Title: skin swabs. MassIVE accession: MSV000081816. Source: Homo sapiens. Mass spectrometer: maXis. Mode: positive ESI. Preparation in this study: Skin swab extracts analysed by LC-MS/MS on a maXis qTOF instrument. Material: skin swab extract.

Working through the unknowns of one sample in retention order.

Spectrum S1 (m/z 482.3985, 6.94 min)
89.061 2
133.089 10
134.090 2
151.099 2
177.112 10
181.046 2
203.149 2
239.148 5 C10H23O6+
283.176 100 C12H27O7+
284.177 13
465.376 15 C25H53O7+
466.392 4
480.292 3
480.389 2
482.402 43 C25H56NO7+ precursor
Result: Ion C25H56NO7+, likely [M+NH4]+ of C25H52O7; structure open. A better scan would help confirm this. (p = 0.81).
Candidates for C25H52O7 [M+NH4]+, with the chance of each: 0.18 CCCCCCCCCCCCCOCCOCCOCCOCCOCCOCCO; 0.08 CCCCCCCCCCCC(C)OCCOCCOCCOCCOCCOCCO (in silico); 0.74 none of these

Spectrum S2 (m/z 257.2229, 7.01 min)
83.084 11 C6H11+
95.087 36 C7H11+
97.103 48
108.089 11
119.084 24 C9H11+
121.102 14 C9H13+
123.116 64 C9H15+
131.089 27
133.103 30
135.115 69 C10H15+
147.116 30 C11H15+
147.145 11
148.125 14
161.133 100 C12H17+
162.130 15
163.153 16
164.154 15
173.131 12 C13H17+
174.131 12
175.148 100 C13H19+
187.150 35
201.162 75 C15H21+
Result: Ion formula probably C19H29+. (p = 0.77)

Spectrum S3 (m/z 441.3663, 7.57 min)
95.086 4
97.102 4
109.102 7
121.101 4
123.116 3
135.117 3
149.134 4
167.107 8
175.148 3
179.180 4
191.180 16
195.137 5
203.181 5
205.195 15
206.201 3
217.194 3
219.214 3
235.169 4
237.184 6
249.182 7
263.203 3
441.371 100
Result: Ranked ion formulas (unconfirmed): C25H49N2O4+ 0.83. The first would be C25H48N2O4 as [M+H]+. Assuming C25H49N2O4+: assigned ions: 249.182 C11H25N2O4+, 237.184 C15H25O2+, 235.169 C15H23O2+, 217.194 C16H25+, 205.195 C15H25+, 203.181 C15H23+, 195.137 C12H19O2+, 191.180 C14H23+, 179.180 C13H23+, 175.148 C13H19+, 167.107 C10H15O2+, 149.134 C11H17+, 135.117 C10H15+, 123.116 C9H15+, 121.101 C9H13+, 109.102 C8H13+, 97.102 C7H13+, 95.086 C7H11+.

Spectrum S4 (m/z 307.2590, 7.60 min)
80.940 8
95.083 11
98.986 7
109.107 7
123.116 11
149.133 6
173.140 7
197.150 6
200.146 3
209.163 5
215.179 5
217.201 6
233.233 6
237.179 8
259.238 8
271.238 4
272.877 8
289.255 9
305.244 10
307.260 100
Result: Ion formula probably C20H35O2+. A better scan would help confirm this.

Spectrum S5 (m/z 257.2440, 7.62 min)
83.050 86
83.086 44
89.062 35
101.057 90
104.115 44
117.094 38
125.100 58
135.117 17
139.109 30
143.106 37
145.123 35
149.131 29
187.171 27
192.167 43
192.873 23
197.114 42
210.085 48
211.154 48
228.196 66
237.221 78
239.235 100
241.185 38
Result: Ion formula probably C16H33O2+. A better scan would help confirm this.

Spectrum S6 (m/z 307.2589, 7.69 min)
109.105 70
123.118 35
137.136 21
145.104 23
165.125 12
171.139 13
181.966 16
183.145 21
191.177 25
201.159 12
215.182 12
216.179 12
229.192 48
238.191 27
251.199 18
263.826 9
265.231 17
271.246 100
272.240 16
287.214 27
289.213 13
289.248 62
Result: Precursor loses H2O to 289.248.

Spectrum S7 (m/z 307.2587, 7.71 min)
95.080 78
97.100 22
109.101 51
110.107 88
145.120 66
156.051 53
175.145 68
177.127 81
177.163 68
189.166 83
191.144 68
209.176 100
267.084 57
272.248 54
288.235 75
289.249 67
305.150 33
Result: Precursor loses H2O to 289.249. Low-mass fragments fit 97.100 C7H13+.

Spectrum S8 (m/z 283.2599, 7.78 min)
83.087 16 C6H11+
85.102 13 C6H13+
111.118 18 C8H15+
121.100 15 C9H13+
126.135 12
135.114 22
139.111 39 C9H15O+
143.107 13 C8H15O2+
149.130 19
151.147 13 C11H19+
153.127 18 C10H17O+
163.152 20
167.141 12 C11H19O+
171.138 17 C10H19O2+
177.166 19
181.157 40 C12H21O+
185.153 21 C11H21O2+
191.178 21
199.170 22 C12H23O2+
205.193 12 C15H25+
247.244 68 C18H31+
265.253 100 C18H33O+
Result: The ion is C18H35O2+. A better scan would help confirm this. (p = 0.94)

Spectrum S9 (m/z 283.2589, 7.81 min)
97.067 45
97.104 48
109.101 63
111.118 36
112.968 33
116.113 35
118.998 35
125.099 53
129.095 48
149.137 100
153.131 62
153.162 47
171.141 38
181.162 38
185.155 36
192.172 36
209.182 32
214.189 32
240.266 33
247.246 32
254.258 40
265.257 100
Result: Low-mass fragments fit 153.162 C11H21+.

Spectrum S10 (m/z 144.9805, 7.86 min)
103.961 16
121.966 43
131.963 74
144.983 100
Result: Reads as inorganic or metal-containing ion. (p = 0.80)

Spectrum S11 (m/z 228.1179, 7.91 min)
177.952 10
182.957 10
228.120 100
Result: The ion is C9H19NNaO4+. Another ion of the same compound would help confirm this.

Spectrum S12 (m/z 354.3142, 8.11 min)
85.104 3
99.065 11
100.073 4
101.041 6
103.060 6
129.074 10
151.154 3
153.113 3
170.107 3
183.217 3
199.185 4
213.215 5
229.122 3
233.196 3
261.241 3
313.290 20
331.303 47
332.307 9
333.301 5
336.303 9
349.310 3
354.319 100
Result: Precursor loses H2O to 336.303. Low-mass fragments fit 99.065 C3H7N4+.

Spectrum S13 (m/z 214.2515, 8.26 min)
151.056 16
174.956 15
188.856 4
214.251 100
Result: Ion formula probably C14H32N+.

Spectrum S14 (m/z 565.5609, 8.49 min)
165.088 4
233.171 4
262.255 3 C18H32N+
281.291 18 C18H37N2+
282.278 67 C18H36NO+
283.283 22
284.816 3
298.344 4 C20H44N+
299.309 21
300.309 4
300.357 4
306.151 3
309.327 16 C20H41N2+
310.309 72 C20H40NO+
311.320 11
327.334 27 C20H43N2O+
427.269 3
524.933 4
528.851 4
547.574 4
562.655 5
565.566 100 C36H73N2O2+ precursor
Result: [M+H]+ of C36H72N2O2; probably N-[2-(hexadecanoylamino)ethyl]octadecanamide, CCCCCCCCCCCCCCCCCC(=O)NCCNC(=O)CCCCCCCCCCCCCCC or a near isomer. (p = 0.71).
Candidates for C36H72N2O2 [M+H]+, with the chance of each: 0.71 N-[2-(hexadecanoylamino)ethyl]octadecanamide, CCCCCCCCCCCCCCCCCC(=O)NCCNC(=O)CCCCCCCCCCCCCCC; 0.29 none of these

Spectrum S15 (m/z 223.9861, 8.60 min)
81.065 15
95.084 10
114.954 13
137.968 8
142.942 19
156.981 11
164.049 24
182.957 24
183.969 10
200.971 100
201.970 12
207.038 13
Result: Reads as inorganic or metal-containing ion. A better scan would help confirm this. (p = 0.60)

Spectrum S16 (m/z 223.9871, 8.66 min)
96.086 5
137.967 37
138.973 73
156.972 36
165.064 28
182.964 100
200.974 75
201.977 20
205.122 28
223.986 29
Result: Reads as inorganic or metal-containing ion. A better scan would help confirm this. (p = 0.75)

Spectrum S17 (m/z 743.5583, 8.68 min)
85.101 9 C6H13+
99.083 9
115.076 12 C6H11O2+
127.150 9
175.114 15 C12H15O+
175.130 8
193.128 10
228.118 9
233.178 12
261.221 100 C18H29O+
262.216 16
288.919 9
301.252 18 C21H33O+
310.215 8
319.264 40 C21H35O2+
322.081 9
377.324 10
378.303 8
582.395 19
719.987 11
736.187 12
743.564 12 C42H80O8P+ precursor
Result: Ion formula probably C42H80O8P+. Another ion of the same compound would help confirm this. (p = 0.59)

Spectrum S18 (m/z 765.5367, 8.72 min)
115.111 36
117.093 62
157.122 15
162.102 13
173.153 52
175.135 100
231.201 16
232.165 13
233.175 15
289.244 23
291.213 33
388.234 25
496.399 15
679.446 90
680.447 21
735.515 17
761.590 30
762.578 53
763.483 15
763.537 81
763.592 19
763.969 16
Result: Ion formula probably C42H79NaO8P+. Another ion of the same compound would help confirm this.

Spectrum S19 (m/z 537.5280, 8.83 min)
228.124 2
254.248 3
281.296 16 C18H37N2+
282.279 83 C18H36NO+
283.283 18
284.289 3
299.305 15 C18H39N2O+
300.306 5
512.817 2
537.534 100 C34H69N2O2+ precursor
Result: Tentatively N-[2-(hexadecanoylamino)ethyl]hexadecanamide, CCCCCCCCCCCCCCCC(=O)NCCNC(=O)CCCCCCCCCCCCCCC or a related isomer (C34H68N2O2, [M+H]+). Class: Fatty Acyls. (p = 0.67).
Candidates for C34H68N2O2 [M+H]+, with the chance of each: 0.67 N-[2-(hexadecanoylamino)ethyl]hexadecanamide, CCCCCCCCCCCCCCCC(=O)NCCNC(=O)CCCCCCCCCCCCCCC; 0.33 none of these

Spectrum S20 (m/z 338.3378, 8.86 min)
111.119 43 C8H15+
114.087 7
121.107 49
149.132 40 C11H17+
205.188 23
297.170 22
298.087 25
303.297 24
321.312 100 C22H41O+
Result: Ion formula probably C22H44NO+. A better scan would help confirm this. (p = 0.74)

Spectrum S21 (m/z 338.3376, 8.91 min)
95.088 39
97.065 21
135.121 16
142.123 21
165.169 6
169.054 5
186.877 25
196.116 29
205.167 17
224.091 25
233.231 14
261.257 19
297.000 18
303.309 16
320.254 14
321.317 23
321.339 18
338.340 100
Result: Ion formula probably C22H44NO+. A better scan would help confirm this.

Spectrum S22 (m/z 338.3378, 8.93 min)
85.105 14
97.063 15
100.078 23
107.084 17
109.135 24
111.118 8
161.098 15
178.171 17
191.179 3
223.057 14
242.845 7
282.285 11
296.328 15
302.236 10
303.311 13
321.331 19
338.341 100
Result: Ion formula probably C22H44NO+. A better scan would help confirm this.
